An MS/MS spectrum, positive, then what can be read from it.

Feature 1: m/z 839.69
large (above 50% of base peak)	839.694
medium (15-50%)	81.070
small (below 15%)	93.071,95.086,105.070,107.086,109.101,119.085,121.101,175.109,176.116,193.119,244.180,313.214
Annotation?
Fragments with one fitting formula: 109.101 C8H13+, 107.086 C8H11+, 105.070 C8H9+, 95.086 C7H11+, 81.070 C6H9+. RT = 10.4 min

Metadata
Organism or sample type: Euphorbiaceae
Instrument: Q-Exactive Plus
Preparation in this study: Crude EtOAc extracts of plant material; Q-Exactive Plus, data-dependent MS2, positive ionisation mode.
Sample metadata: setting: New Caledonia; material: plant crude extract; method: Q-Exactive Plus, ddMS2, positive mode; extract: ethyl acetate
Project: New Caledonian Euphorbiaceae part1
Keywords: euphorbiaceae, new-caledonia
